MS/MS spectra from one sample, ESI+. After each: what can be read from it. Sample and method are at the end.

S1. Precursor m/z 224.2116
164.1430[100] [C11H18N+ loss of C2H8N2] 167.1537[46] [C10H19N2+ loss of C3H7N] 182.1533[38] 125.1070[22] [C7H13N2+ loss of C6H13N] 207.1844[13] [C13H23N2+ loss of NH3]
164.1062[12] 181.1690[12] [C11H21N2+ loss of C2H5N] 100.1117[10] [C6H14N+] 98.0961[9] [C6H12N+] 138.1275[9] [C9H16N+ loss of C4H10N2]
153.1383[9] [C9H17N2+ loss of C4H9N] 152.1430[9] [C10H18N+ loss of C3H8N2] 124.1117[8] [C8H14N+] 110.0962[8] [C7H12N+] 141.1383[6] [C8H17N2+ loss of C5H9N]
127.1227[6] [C7H15N2+ loss of C6H11N] 112.1117[6] [C7H14N+] 165.1390[5] [C10H17N2+ loss of C3H9N] 167.1165[4]
Ion C13H26N3+, likely [M+H]+ of C13H25N3; structure open. Confidence 0.87. Retention time: 5022 s.
Ranked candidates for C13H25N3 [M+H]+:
0.11 CC(C)C1N2CC3(C)CN1CC(C)(C2)C3N
0.89 something else

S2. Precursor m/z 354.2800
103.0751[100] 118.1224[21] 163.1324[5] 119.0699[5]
By mass alone: 163.1324 C8H19O3+, 118.1224 C6H16NO+. Retention time: 5024 s.

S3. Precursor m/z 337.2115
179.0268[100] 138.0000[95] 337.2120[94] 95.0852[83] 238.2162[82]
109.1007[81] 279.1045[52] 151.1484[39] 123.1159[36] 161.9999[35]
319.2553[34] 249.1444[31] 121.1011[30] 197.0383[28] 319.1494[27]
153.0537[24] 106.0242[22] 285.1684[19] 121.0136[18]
By mass alone: 151.1484 C11H19+, 123.1159 C9H15+, 121.1011 C9H13+, 109.1007 C8H13+, 95.0852 C7H11+. Retention time: 5047 s.

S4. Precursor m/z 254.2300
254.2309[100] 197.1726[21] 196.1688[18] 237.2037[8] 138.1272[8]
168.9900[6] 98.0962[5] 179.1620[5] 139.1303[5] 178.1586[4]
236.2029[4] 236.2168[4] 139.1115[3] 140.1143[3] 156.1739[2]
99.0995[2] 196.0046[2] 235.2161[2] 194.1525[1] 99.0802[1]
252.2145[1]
Best ion formula, uncertain: C15H29N2O+. What was isolated is the M+1 isotope of that ion. Retention time: 5050 s.

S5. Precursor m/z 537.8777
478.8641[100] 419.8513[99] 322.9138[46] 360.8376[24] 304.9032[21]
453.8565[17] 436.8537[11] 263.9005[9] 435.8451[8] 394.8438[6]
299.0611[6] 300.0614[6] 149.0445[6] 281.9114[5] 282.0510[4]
Likely inorganic or metal-containing ion. Confidence 0.80. Retention time: 5057 s.

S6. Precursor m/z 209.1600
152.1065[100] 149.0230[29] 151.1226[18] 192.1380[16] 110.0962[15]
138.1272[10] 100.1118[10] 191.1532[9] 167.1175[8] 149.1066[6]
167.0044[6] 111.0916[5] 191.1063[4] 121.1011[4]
Not annotated. Retention time: 5064 s.

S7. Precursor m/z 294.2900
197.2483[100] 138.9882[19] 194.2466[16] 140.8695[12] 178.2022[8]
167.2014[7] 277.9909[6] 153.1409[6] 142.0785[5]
Composition C18H36N3+; not identified further. This scan alone may not settle the call. Some main peaks are unassigned, so the spectrum may be mixed. Retention time: 5077 s.

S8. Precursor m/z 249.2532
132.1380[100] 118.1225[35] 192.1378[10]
By mass alone: 132.1380 C7H18NO+, 118.1225 C6H16NO+. Retention time: 5078 s.

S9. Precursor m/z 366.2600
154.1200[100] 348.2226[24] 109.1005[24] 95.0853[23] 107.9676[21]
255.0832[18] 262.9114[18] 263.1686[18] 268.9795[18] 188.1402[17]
By mass alone: 109.1005 C8H13+, 95.0853 C7H11+. Retention time: 5080 s.

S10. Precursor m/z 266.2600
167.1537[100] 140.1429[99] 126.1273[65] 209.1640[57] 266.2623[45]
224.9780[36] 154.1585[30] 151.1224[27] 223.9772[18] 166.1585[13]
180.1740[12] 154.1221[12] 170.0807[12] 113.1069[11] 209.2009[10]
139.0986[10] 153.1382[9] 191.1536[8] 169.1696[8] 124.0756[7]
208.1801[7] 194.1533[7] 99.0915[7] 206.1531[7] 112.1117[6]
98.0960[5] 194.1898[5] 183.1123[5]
By mass alone: 169.1696 C10H21N2+, 167.1537 C10H19N2+, 166.1585 C11H20N+, 154.1585 C10H20N+, 153.1382 C9H17N2+, 151.1224 C9H15N2+, 140.1429 C9H18N+, 126.1273 C8H16N+, 113.1069 C6H13N2+, 112.1117 C7H14N+, 99.0915 C5H11N2+, 98.0960 C6H12N+. Retention time: 5083 s.

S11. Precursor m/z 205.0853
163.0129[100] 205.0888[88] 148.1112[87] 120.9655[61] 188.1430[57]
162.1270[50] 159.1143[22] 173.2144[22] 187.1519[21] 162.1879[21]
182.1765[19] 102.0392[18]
No annotation. Retention time: 5085 s.

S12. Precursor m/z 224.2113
164.1431[100] [C11H18N+ loss of C2H8N2] 167.1538[43] [C10H19N2+ loss of C3H7N] 182.1535[38] 125.1069[21] [C7H13N2+ loss of C6H13N] 207.1853[13] [C13H23N2+ loss of NH3]
181.1694[12] [C11H21N2+ loss of C2H5N] 110.0962[11] [C7H12N+] 152.1433[11] [C10H18N+ loss of C3H8N2] 98.0962[11] [C6H12N+] 100.1120[11] [C6H14N+]
164.1065[11] 124.1118[10] [C8H14N+] 127.1227[10] [C7H15N2+ loss of C6H11N] 138.1271[9] [C9H16N+ loss of C4H10N2] 153.1381[9] [C9H17N2+ loss of C4H9N]
165.1387[7] [C10H17N2+ loss of C3H9N] 141.1387[6] [C8H17N2+ loss of C5H9N] 112.1123[6] [C7H14N+] 167.1173[4] 182.1192[4]
Ion C13H26N3+, likely [M+H]+ of C13H25N3; structure open. Confidence 0.87. Retention time: 5086 s.
Ranked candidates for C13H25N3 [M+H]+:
0.11 CC(C)C1N2CC3(C)CN1CC(C)(C2)C3N
0.89 something else

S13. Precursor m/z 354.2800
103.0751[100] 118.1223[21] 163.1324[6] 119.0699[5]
By mass alone: 163.1324 C8H19O3+, 119.0699 C5H11O3+, 118.1223 C6H16NO+. Retention time: 5086 s.

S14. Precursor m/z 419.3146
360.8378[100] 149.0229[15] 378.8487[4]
Ion C26H43O4+, likely [M+H]+ of C26H42O4; structure open. Some main peaks are unassigned, so the spectrum may be mixed. Retention time: 5095 s.

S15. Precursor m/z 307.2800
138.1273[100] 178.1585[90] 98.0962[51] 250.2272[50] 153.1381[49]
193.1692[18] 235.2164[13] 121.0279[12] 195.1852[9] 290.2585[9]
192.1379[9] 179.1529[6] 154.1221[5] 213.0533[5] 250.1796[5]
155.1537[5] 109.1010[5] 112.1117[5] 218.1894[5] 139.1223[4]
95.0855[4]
By mass alone: 98.0962 C6H12N+. Retention time: 5096 s.

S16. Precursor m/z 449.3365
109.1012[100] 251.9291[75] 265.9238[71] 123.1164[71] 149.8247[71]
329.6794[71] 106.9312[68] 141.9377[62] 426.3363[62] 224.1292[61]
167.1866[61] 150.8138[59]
Best ion formula, uncertain: C26H45N2O4+. This scan alone may not settle the call. Retention time: 5100 s.

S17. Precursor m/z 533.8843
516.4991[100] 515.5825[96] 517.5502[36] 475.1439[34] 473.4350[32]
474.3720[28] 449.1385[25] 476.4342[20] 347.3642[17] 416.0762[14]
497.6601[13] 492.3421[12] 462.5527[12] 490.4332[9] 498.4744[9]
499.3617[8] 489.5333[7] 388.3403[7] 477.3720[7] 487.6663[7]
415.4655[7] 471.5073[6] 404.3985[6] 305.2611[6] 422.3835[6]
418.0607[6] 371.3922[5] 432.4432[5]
Likely inorganic or metal-containing ion. This scan alone may not settle the call. Confidence 0.78. Retention time: 5108 s.

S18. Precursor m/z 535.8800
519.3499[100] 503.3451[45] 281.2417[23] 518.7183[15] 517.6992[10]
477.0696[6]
Likely siloxane background ion. This scan alone may not settle the call. Confidence 0.93. Retention time: 5109 s.

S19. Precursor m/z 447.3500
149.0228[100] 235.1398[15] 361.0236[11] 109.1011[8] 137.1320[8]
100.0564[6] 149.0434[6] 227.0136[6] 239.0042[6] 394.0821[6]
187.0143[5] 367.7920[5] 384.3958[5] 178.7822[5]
By mass alone: 137.1320 C10H17+, 109.1011 C8H13+. Retention time: 5111 s.

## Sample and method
Species: Homo sapiens
Instrument: LTQ Orbitrap Velos
Sample metadata: method: lipidomics LC-MS/MS positive mode, HSS T3 column, LTQ Orbitrap Velos; time: 36 h; treatment: icMERS-CoV infection; material: primary human airway epithelial cells
Dataset: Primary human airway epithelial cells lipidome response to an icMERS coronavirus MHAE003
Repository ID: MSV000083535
